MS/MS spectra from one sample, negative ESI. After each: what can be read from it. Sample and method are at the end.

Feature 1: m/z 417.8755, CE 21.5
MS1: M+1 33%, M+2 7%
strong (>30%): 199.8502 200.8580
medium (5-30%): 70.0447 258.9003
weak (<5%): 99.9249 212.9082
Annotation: Reads as inorganic or metal-containing ion. This scan alone may not settle the call. (p = 0.78). Elutes at 90 s.

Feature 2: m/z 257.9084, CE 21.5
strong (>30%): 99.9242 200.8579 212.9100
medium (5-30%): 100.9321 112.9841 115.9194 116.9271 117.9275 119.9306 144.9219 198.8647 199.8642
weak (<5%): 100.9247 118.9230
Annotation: Reads as inorganic or metal-containing ion. (p = 0.80). Elutes at 90 s.

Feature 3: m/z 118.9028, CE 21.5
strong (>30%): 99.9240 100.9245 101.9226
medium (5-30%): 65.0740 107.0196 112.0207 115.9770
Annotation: Reads as inorganic or metal-containing ion. This scan alone may not settle the call. (p = 0.78) The spectrum may be mixed. Elutes at 90 s.

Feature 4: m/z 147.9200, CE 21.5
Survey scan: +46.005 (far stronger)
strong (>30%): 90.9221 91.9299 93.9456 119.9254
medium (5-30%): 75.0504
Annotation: Reads as inorganic or metal-containing ion. (p = 0.80). Elutes at 91 s.

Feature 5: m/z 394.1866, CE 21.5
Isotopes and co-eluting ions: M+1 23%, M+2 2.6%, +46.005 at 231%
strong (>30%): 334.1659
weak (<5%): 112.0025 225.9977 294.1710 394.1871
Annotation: Best ion formula, uncertain: C20H28NO7-. (p = 0.78). Elutes at 92 s.
Fragment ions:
334.1659 C18H24NO5-
394.1871 precursor

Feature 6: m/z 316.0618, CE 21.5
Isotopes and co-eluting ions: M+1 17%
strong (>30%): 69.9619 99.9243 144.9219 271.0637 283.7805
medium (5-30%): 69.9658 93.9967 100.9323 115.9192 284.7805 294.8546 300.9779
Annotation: Reads as inorganic or metal-containing ion. (p = 0.80). Elutes at 92 s.

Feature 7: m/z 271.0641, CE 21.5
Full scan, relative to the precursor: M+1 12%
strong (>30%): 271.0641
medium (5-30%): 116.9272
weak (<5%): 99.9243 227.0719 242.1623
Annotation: Reads as inorganic or metal-containing ion. (p = 0.80). Elutes at 92 s.

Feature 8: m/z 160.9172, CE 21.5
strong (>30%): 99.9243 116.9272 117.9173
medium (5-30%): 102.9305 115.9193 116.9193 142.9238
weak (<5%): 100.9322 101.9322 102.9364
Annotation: Reads as inorganic or metal-containing ion. (p = 0.80) The spectrum may be mixed. Elutes at 93 s.

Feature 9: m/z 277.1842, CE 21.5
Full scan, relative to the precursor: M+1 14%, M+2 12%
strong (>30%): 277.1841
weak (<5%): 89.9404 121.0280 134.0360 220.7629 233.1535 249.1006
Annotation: Best ion formula, uncertain: C14H29O3S-. This scan alone may not settle the call. Elutes at 93 s.

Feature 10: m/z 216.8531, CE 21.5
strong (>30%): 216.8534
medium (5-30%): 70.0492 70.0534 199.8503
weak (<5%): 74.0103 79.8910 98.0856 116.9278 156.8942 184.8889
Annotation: Reads as inorganic or metal-containing ion. (p = 0.80). Elutes at 93 s.

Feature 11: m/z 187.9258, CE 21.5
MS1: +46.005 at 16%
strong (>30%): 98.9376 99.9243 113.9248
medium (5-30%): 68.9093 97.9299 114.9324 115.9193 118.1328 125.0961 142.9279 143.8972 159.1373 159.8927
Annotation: Reads as inorganic or metal-containing ion. (p = 0.80). Elutes at 94 s.

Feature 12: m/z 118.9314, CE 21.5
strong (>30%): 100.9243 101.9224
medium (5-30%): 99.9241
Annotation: Reads as inorganic or metal-containing ion. (p = 0.80) The spectrum may be mixed. Elutes at 94 s.

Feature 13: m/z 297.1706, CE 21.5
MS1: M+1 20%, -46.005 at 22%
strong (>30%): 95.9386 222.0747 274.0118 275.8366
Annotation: Best ion formula, uncertain: C16H25O5-. Elutes at 94 s.

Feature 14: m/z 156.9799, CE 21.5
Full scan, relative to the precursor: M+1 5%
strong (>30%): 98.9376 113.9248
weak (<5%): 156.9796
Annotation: Reads as inorganic or metal-containing ion. (p = 0.80). Elutes at 95 s.

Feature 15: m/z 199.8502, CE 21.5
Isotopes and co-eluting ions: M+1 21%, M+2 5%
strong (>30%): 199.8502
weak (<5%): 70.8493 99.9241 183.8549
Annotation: Reads as inorganic or metal-containing ion. This scan alone may not settle the call. (p = 0.78). Elutes at 95 s.

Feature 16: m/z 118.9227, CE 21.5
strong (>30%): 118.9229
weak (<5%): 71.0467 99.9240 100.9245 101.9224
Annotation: Reads as inorganic or metal-containing ion. (p = 0.80). Elutes at 95 s.

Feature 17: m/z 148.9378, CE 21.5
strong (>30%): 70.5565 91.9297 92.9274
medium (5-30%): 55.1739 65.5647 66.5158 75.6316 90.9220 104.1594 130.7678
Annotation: Reads as inorganic or metal-containing ion. (p = 0.80) The spectrum may be mixed. Elutes at 95 s.

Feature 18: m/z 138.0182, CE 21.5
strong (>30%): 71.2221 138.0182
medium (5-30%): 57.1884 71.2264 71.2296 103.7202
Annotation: Reads as inorganic or metal-containing ion. This scan alone may not settle the call. (p = 0.77). Elutes at 96 s.

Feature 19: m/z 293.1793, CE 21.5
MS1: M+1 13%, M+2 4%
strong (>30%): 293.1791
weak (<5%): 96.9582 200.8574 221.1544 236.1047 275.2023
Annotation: [M-H]- of C14H30O4S; a weak lead is Myristyl sulfate, CCCCCCCCCCCCCCOS(=O)(=O)O or something close to it. Elutes at 96 s.

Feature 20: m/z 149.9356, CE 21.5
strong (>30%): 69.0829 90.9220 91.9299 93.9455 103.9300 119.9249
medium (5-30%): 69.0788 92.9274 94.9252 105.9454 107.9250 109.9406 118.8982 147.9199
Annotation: Reads as inorganic or metal-containing ion. (p = 0.80). Elutes at 96 s.

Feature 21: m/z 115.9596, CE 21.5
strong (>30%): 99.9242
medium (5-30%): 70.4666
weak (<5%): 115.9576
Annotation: Reads as inorganic or metal-containing ion. This scan alone may not settle the call. (p = 0.78) The spectrum may be mixed. Elutes at 96 s.

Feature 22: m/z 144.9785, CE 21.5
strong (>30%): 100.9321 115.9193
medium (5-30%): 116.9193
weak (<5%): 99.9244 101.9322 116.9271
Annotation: Reads as inorganic or metal-containing ion. (p = 0.80) The spectrum may be mixed. Elutes at 97 s.

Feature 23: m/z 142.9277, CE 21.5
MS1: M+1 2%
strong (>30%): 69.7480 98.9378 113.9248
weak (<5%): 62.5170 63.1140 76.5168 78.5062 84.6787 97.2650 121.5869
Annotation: Reads as inorganic or metal-containing ion. This scan alone may not settle the call. (p = 0.78). Elutes at 97 s.

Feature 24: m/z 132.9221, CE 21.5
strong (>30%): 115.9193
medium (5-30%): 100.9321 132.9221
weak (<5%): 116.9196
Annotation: Reads as inorganic or metal-containing ion. This scan alone may not settle the call. (p = 0.78). Elutes at 98 s.

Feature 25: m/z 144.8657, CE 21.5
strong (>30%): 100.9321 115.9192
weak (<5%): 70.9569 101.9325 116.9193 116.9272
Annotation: Reads as inorganic or metal-containing ion. (p = 0.80) The spectrum may be mixed. Elutes at 98 s.

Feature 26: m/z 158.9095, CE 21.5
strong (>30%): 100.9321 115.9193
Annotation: Reads as inorganic or metal-containing ion. (p = 0.80) The spectrum may be mixed. Elutes at 98 s.

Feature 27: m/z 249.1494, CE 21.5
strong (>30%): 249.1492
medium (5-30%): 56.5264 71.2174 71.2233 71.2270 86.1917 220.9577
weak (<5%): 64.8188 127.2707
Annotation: Best ion formula, uncertain: C15H21O3-. This scan alone may not settle the call. Elutes at 98 s.

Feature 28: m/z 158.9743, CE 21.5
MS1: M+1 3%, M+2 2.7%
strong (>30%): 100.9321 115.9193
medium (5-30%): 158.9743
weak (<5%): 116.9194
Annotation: Reads as inorganic or metal-containing ion. (p = 0.80). Elutes at 99 s.

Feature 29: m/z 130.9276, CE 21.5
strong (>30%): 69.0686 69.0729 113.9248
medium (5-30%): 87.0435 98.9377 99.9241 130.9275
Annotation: Reads as inorganic or metal-containing ion. (p = 0.80). Elutes at 99 s.

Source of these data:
Species: Solanum lycopersicum
Mass spectrometer: Thermo Q Exactive Plus Orbitrap
Study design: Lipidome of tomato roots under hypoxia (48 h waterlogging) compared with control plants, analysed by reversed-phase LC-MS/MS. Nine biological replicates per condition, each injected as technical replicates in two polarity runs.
Run details: extract: isopropanol/chloroform/methanol lipid extraction; method: C30 reversed phase, negative mode; material: roots; strain: Moneymaker; treatment: hypoxia (48 h waterlogging)
Project: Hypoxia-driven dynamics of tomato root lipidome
